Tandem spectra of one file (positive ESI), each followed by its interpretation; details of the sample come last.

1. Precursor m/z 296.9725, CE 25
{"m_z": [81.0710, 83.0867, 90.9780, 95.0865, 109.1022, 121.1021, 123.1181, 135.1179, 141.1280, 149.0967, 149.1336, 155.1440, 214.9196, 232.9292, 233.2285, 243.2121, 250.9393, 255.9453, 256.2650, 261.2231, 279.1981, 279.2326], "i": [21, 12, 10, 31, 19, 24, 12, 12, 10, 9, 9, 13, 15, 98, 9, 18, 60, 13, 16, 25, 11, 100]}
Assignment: By mass alone: 95.0865 C7H11+, 83.0867 C6H11+, 81.0710 C6H9+. No confident formula. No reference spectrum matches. The spectrum may be mixed. Eluted at 1299 s.

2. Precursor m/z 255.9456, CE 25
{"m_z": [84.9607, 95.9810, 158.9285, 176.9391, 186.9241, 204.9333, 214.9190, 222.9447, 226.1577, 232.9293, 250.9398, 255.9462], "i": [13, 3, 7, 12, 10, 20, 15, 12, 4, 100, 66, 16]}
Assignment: Likely inorganic or metal-containing ion. Eluted at 1300 s.

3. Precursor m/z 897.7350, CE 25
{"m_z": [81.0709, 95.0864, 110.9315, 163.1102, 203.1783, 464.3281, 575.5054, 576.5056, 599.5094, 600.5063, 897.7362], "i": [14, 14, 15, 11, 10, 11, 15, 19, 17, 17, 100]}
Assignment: Composition C55H102KO6+; not identified further. This ion alone may not settle the call. Eluted at 1300 s.

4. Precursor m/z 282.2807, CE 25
{"m_z": [81.0705, 83.0864, 90.9775, 95.0862, 97.1018, 109.1020, 111.1176, 114.0919, 123.1169, 128.1072, 135.1177, 149.1331, 235.9620, 247.2430, 264.2023, 265.2531, 282.2803], "i": [7, 12, 13, 11, 12, 5, 13, 6, 5, 7, 6, 5, 6, 19, 7, 18, 100], "ann": ["C6H9+", "C6H11+", "", "C7H11+", "C7H13+", "C8H13+", "C8H15+", "C6H12NO+", "C9H15+", "C7H14NO+", "C10H15+", "C11H17+", "", "", "", "", "precursor"]}
Assignment: Composition C18H36NO+; not identified further. Eluted at 1301 s.

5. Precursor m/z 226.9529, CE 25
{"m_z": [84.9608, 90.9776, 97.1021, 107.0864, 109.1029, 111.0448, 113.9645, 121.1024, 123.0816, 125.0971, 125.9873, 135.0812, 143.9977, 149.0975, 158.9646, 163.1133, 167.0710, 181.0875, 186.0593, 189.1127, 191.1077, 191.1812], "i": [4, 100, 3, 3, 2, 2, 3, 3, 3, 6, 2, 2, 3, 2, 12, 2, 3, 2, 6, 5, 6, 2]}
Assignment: Reads as salt cluster ion (C3HO4F3Na3+). The spectrum may be mixed. Eluted at 1301 s.

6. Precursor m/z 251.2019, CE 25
{"m_z": [81.0707, 93.0708, 95.0865, 97.0656, 107.0864, 109.1020, 113.0969, 119.0865, 121.1019, 123.1180, 127.1127, 131.0865, 133.1022, 135.1174, 137.1329, 147.1180, 149.0971, 149.1329, 215.1811, 227.8071, 233.1907, 251.2019], "i": [24, 14, 26, 9, 14, 19, 13, 8, 23, 8, 10, 8, 15, 18, 8, 8, 11, 11, 27, 9, 32, 100], "ann": ["C6H9+", "C7H9+", "C7H11+", "C6H9O+", "C8H11+", "C8H13+", "C7H13O+", "C9H11+", "C9H13+", "C9H15+", "C8H15O+", "C10H11+", "C10H13+", "C10H15+", "C10H17+", "C11H15+", "C10H13O+", "C11H17+", "C16H23+ loss of 2 H2O", "", "", "precursor"]}
Assignment: Composition C16H27O2+; not identified further. Eluted at 1302 s.

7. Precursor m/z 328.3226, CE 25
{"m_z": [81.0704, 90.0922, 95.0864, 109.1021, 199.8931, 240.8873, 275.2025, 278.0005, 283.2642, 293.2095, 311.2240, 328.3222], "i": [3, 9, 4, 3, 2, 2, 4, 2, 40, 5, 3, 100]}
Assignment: Ion formula probably C20H42NO2+. This spectrum alone may not be enough to confirm it. Eluted at 1302 s.

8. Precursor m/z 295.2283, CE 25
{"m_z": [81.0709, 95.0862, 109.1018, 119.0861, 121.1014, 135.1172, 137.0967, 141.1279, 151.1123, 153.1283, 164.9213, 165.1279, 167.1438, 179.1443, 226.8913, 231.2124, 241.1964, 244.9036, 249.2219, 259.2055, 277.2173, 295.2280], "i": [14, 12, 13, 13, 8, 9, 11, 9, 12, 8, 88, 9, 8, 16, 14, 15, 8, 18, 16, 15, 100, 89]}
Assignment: Likely formula C18H30O3 ([M+H]+, ion C18H31O3+). Eluted at 1303 s.

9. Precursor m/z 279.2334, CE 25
{"m_z": [80.9488, 81.0709, 83.0866, 93.0708, 95.0864, 107.0865, 109.1019, 121.1020, 123.1173, 133.1019, 135.0810, 135.1174, 149.0242, 149.0966, 164.9213, 219.0583, 219.2111, 233.2273, 243.2126, 261.1879, 261.2228, 279.2323], "i": [72, 38, 10, 14, 41, 15, 25, 23, 20, 11, 10, 24, 76, 12, 26, 10, 10, 9, 22, 10, 37, 100], "ann": ["", "C6H9+", "C6H11+", "C7H9+", "C7H11+", "C8H11+", "C8H13+", "C9H13+", "C9H15+", "C10H13+", "C9H11O+", "C10H15+", "", "C10H13O+", "", "", "", "", "C18H27+ loss of 2 H2O", "", "C18H29O+ loss of H2O", "precursor"]}
Assignment: Composition C18H31O2+; not identified further. Likely class: Fatty Acyls. The spectrum may be mixed. Eluted at 1303 s.

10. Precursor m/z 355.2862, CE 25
{"m_z": [81.0707, 83.0864, 90.9774, 95.0863, 97.1020, 109.1022, 111.1176, 123.1173, 137.1328, 151.1489, 163.1497, 245.2275, 258.8650, 263.2386, 276.8737, 281.2485, 286.9041, 299.2591, 308.9013, 310.2806, 331.9160, 355.2857], "i": [26, 30, 16, 30, 22, 35, 10, 17, 10, 10, 10, 24, 11, 20, 13, 10, 10, 19, 78, 16, 14, 100], "ann": ["C6H9+", "C6H11+", "", "C7H11+", "C7H13+", "C8H13+", "C8H15+", "C9H15+", "C10H17+", "C11H19+", "C12H19+", "C18H29+", "", "C18H31O+ loss of C3H8O3", "", "", "", "", "", "", "", "precursor"]}
Assignment: Composition C21H39O4+; not identified further. Eluted at 1304 s.

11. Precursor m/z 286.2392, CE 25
{"m_z": [81.0706, 83.8935, 95.0865, 97.0658, 102.8924, 110.9237, 121.1027, 127.1120, 141.1283, 155.1443, 168.0250, 205.1968, 215.1815, 223.2074, 229.9535, 233.1913, 251.1267, 251.2017, 269.2119, 269.2420], "i": [5, 4, 6, 5, 5, 5, 7, 5, 15, 12, 6, 12, 7, 15, 6, 12, 6, 100, 60, 7], "ann": ["C6H9+", "", "C7H11+", "C6H9O+", "", "", "C9H13+", "C8H15O+", "C9H17O+", "C10H19O+", "", "C15H25+ loss of CH7NO3", "C16H23+ loss of H9NO3", "C15H27O+ loss of CH5NO2", "", "C16H25O+ loss of 2 H2O + NH3", "", "C16H27O2+ loss of H2O + NH3", "", ""]}
Assignment: Likely formula C16H28O3 ([M+NH4]+, ion C16H32NO3+). Eluted at 1304 s.

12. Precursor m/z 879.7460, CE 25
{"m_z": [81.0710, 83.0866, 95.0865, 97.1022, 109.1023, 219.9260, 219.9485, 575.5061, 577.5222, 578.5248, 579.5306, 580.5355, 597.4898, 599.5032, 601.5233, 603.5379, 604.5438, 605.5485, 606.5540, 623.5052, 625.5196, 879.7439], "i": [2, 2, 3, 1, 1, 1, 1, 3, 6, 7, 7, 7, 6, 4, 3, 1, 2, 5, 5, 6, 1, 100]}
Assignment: By mass alone: 109.1023 C8H13+, 97.1022 C7H13+, 95.0865 C7H11+, 83.0866 C6H11+, 81.0710 C6H9+. No confident formula. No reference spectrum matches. Eluted at 1305 s.

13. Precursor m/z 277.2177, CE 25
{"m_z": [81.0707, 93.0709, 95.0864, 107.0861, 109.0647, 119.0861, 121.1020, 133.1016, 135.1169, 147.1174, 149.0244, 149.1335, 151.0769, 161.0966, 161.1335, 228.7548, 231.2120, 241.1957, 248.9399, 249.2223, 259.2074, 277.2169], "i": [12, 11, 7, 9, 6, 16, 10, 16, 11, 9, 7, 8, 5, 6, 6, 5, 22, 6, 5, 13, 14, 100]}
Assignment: Losses from the precursor: H2O to 259.2074, CH2O2 to 231.2120. By mass alone: 161.1335 C12H17+, 151.0769 C9H11O2+, 149.1335 C11H17+, 147.1174 C11H15+, 121.1020 C9H13+, 119.0861 C9H11+, 107.0861 C8H11+, 95.0864 C7H11+, 93.0709 C7H9+, 81.0707 C6H9+. No confident formula. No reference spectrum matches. Eluted at 1305 s.

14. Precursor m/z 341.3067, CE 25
{"m_z": [78.0988, 80.9486, 81.0707, 83.0865, 90.9775, 95.0863, 97.1019, 109.1020, 110.9218, 123.0808, 123.1175, 129.0555, 133.1022, 133.1226, 137.0974, 203.9764, 204.9564, 221.1921, 245.2277, 263.2366, 299.2589, 341.3100], "i": [13, 44, 37, 26, 50, 38, 43, 41, 14, 13, 18, 13, 15, 11, 13, 12, 13, 14, 25, 28, 71, 100], "ann": ["", "", "C6H9+", "C6H11+", "", "C7H11+", "C7H13+", "C8H13+", "", "C8H11O+", "C9H15+", "C6H9O3+", "C10H13+", "C7H17O2+", "C9H13O+", "", "", "", "C18H29+ loss of C3H12O3", "", "", "precursor"]}
Assignment: Likely formula C21H40O3 ([M+H]+, ion C21H41O3+). A better scan would help confirm this. Eluted at 1305 s.

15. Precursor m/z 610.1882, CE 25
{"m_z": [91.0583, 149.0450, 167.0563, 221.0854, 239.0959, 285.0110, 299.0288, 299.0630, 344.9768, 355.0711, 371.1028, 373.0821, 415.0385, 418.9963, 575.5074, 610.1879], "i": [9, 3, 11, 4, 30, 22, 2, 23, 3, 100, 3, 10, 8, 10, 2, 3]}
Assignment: Likely siloxane background ion. Eluted at 1306 s.

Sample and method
Mass spectrometer: Thermo Q Exactive Plus Orbitrap
This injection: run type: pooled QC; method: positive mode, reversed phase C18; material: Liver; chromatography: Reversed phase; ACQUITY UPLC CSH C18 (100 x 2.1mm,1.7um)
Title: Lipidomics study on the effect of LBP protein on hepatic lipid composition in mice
